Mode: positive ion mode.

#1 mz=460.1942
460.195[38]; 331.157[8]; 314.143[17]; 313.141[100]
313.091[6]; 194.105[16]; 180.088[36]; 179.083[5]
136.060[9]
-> [M+H]+ of C20H25N7O6; best candidate, uncertain: 5-methyltetrahydrofolic acid, CN1c2c(nc(N)[nH]c2=O)NCC1CNc1ccc(C(=O)NC(CCC(=O)O)C(=O)O)cc1. Likely class: Pteridines and derivatives. Confidence 0.66. Eluted at 174 s.
Annotated peaks: 460.195 = precursor | 313.091 = C10H13N6O6+ (loss of C10H13N) | 179.083 = C9H11N2O2+ | 136.060 = C4H10NO4+
Chance of each structure for C20H25N7O6 [M+H]+: 0.66 5-methyltetrahydrofolic acid, CN1c2c(nc(N)[nH]c2=O)NCC1CNc1ccc(C(=O)NC(CCC(=O)O)C(=O)O)cc1 | 0.34 other

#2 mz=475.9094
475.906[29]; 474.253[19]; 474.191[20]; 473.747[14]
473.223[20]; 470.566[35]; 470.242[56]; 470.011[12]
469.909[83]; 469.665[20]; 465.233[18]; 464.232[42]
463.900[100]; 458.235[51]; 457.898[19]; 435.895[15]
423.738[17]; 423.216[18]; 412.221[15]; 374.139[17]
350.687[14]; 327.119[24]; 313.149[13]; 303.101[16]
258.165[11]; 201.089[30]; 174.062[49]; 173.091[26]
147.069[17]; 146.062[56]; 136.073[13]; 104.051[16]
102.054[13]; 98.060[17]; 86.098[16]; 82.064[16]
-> Losses from the precursor: H2O to 457.898. By mass alone: 102.054 C4H8NO2+. No formula scored well. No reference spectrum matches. Eluted at 204 s.

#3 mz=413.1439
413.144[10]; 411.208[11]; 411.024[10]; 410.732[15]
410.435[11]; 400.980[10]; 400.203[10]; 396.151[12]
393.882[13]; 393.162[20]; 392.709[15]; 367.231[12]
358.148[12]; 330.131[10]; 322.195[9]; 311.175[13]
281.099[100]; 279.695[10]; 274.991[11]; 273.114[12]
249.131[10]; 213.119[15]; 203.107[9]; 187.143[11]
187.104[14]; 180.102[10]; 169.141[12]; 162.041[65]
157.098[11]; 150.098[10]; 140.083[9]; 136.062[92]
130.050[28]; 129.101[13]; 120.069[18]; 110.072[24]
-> Likely N6-Threonylcarbamoyladenosine, CC(O)C(NC(=O)Nc1ncnc2c1ncn2C1OC(CO)C(O)C1O)C(=O)O or a close isomer (C15H20N6O8, [M+H]+). Likely class: Purine nucleosides. Confidence 0.75. Eluted at 206 s.
Annotated peaks: 413.144 = precursor | 330.131 = C13H20N3O7+ (loss of C2HN3O) | 281.099 = C10H13N6O4+ (loss of C5H8O4) | 249.131 = C7H17N6O4+ (loss of C8H4O4) | 180.102 = C10H14NO2+ | 157.098 = C7H13N2O2+ | 140.083 = C6H10N3O+ | 136.062 = C5H6N5+ | 130.050 = C5H8NO3+ | 120.069 = C7H8N2+• | 110.072 = C5H8N3+
Chance of each structure for C15H20N6O8 [M+H]+: 0.43 N6-Threonylcarbamoyladenosine, CC(O)C(NC(=O)Nc1ncnc2c1ncn2C1OC(CO)C(O)C1O)C(=O)O | 0.03 CC(O)C(NC(=O)Nc1ncnc2c1ncn2C1(CO)OCC(O)C1O)C(=O)O | 0.54 other

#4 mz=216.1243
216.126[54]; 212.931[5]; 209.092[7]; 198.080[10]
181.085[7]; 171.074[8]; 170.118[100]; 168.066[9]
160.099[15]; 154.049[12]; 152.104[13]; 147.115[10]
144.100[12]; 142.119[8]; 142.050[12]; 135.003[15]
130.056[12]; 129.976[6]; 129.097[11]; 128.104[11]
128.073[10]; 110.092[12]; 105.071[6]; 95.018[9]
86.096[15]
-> Losses from the precursor: CH2O2 to 170.118. Tentative formulas, best first: C10H18NO4+, score 0.58. Top candidate: [M+H]+ of C10H17NO4. If C10H18NO4+: fragment formulas: 181.085 C10H13O3+, 170.118 C9H16NO2+, 168.066 C8H10NO3+, 154.049 C7H8NO3+, 142.050 C6H8NO3+, 105.071 C8H9+, 86.096 C5H12N+. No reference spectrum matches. Eluted at 201 s.

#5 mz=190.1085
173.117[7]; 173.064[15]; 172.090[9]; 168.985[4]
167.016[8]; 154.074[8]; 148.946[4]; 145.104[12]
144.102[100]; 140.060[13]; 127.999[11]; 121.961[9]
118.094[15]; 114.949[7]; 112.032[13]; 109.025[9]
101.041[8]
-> Ion formula probably C8H16NO4+. Likely class: Carboxylic acids and derivatives. This scan alone may not settle the call. Confidence 0.89. Eluted at 200 s.
Annotated peaks: 144.102 = C7H14NO2+ (loss of CH2O2)

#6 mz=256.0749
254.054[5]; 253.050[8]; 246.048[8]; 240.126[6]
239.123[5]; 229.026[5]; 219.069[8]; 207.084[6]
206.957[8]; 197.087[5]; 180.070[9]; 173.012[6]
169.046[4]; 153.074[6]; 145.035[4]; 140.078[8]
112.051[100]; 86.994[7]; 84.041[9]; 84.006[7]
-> Tentative formulas, best first: C11H15NO4P+, score 0.08. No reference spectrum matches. Eluted at 188 s.

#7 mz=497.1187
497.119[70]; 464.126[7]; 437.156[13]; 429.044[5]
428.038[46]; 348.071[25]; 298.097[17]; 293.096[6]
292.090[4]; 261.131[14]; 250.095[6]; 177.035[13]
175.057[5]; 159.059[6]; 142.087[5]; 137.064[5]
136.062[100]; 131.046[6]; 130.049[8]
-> Ion formula probably C18H22N6O9P+. This scan alone may not settle the call. Confidence 0.73. Eluted at 175 s.
Annotated peaks: 497.119 = precursor | 142.087 = C7H12NO2+ | 136.062 = C5H6N5+ | 131.046 = C4H7N2O3+
Chance of each structure for C18H21N6O9P [M+H]+: 0.27 2-Amino-3-hydroxy-4-methylbenzoyl-AMP, Cc1ccc(C(=O)OP(=O)(O)OCC2OC(n3cnc4c(N)ncnc43)C(O)C2O)c(N)c1O | 0.04 Cc1ncc(COP(=O)(O)OC2C(CO)OC(n3cnc4c(N)ncnc43)C2O)c(C=O)c1O | 0.69 other

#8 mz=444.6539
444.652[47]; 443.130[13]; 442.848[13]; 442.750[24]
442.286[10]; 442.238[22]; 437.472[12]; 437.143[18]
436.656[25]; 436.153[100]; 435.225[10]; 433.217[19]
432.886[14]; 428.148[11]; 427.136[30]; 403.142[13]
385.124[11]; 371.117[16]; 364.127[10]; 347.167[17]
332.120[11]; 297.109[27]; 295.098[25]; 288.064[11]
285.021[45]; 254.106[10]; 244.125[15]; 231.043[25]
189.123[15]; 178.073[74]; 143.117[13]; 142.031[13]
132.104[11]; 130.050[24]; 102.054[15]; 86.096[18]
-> By mass alone: 130.050 C5H8NO3+, 102.054 C4H8NO2+, 86.096 C5H12N+. Possible markers: 86.096 (leucine or isoleucine immonium). No formula scored well. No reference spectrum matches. Eluted at 207 s.

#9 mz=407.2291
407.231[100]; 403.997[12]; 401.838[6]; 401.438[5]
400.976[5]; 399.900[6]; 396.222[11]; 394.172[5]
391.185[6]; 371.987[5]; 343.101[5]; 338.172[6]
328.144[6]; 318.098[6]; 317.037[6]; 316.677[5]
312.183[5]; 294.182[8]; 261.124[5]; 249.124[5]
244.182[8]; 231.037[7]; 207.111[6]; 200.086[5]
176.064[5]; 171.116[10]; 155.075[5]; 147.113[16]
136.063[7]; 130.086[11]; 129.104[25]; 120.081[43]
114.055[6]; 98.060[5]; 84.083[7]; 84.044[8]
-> Ion formula probably C20H31N4O5+. Confidence 0.59. Eluted at 202 s.
Annotated peaks: 407.231 = precursor | 338.172 = C16H24N3O5+ (loss of C4H7N) | 328.144 = C18H20N2O4+• | 294.182 = C15H24N3O3+ (loss of C5H7NO2) | 261.124 = C14H17N2O3+ (loss of C6H14N2O2) | 249.124 = C13H17N2O3+ (loss of C7H14N2O2) | 244.182 = C15H22N3+ (loss of C5H9NO5) | 171.116 = C13H15+ | 147.113 = C6H15N2O2+ | 136.063 = C7H8N2O+• | 130.086 = C6H12NO2+ | 120.081 = C8H10N+ | 114.055 = C5H8NO2+ | 98.060 = C5H8NO+ | 84.044 = C4H6NO+

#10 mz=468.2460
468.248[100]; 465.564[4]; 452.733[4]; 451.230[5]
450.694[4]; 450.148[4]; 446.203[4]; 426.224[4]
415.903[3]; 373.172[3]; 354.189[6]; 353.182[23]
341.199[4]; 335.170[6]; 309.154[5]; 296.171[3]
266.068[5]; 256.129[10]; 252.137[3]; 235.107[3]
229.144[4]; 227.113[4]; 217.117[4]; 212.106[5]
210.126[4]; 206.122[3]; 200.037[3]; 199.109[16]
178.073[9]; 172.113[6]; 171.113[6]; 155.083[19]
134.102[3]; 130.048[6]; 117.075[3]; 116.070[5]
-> By mass alone: 172.113 C12H14N+, 116.070 C5H10NO2+. No formula scored well. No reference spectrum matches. Eluted at 182 s.

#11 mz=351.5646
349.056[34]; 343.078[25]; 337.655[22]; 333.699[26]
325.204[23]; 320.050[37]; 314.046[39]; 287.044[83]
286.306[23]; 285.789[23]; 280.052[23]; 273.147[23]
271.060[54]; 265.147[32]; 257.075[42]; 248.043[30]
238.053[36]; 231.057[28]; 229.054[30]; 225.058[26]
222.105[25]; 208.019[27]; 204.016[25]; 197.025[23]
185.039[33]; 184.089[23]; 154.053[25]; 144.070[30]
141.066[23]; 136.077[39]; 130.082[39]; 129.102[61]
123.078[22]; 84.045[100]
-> By mass alone: 136.077 C8H10NO+, 84.045 C4H6NO+. Possible markers: 136.077 (tyrosine immonium), 84.045 (glutamate or glutamine fragment). No formula scored well. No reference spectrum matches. Eluted at 171 s.

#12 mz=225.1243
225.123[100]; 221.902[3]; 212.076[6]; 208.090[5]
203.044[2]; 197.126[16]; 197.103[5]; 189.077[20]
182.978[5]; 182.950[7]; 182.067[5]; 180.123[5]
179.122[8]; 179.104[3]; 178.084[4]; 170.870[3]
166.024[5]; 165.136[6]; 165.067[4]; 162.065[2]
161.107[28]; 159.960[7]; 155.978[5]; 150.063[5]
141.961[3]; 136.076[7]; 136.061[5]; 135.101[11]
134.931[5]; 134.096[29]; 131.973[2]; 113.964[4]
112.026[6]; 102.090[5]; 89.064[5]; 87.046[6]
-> Ion formula probably C11H17N2O3+. Eluted at 182 s.

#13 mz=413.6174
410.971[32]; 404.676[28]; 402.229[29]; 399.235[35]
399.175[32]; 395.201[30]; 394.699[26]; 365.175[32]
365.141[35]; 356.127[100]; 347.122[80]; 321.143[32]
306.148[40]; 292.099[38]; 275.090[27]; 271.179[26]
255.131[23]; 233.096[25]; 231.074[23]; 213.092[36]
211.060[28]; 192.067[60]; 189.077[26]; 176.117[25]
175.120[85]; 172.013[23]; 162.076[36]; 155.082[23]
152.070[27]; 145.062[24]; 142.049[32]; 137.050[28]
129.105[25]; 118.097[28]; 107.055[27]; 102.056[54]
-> By mass alone: 118.097 C4H12N3O+, 102.056 C4H8NO2+. No formula scored well. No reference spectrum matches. Eluted at 174 s.

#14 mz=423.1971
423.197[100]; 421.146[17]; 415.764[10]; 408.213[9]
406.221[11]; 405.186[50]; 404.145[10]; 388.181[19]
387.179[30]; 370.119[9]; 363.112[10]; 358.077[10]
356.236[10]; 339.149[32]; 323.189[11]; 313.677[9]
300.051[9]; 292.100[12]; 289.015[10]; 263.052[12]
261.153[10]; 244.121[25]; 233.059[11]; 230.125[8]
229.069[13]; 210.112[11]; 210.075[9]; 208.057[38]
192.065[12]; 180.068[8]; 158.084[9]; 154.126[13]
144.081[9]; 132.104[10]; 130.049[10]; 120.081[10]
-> Ion formula probably C17H31N2O10+. This scan alone may not settle the call. Eluted at 184 s.

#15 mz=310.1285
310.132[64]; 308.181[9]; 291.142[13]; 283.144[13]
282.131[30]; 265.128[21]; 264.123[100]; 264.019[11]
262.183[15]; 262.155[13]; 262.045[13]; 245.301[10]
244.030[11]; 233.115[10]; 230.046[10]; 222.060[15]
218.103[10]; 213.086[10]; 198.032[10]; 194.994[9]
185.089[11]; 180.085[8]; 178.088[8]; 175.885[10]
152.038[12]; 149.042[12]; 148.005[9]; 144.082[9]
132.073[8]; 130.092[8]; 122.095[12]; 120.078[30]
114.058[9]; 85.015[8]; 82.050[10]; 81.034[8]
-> Losses from the precursor: CH2O2 to 264.123. By mass alone: 144.082 C10H10N+. No formula scored well. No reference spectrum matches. Eluted at 206 s.

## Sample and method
Species: Mus musculus
Mass spectrometer: maXis
This injection: material: liver; treatment: poly I:C, no Streptococcus
Project: CalTech murine model autism study 2nd set
Tags: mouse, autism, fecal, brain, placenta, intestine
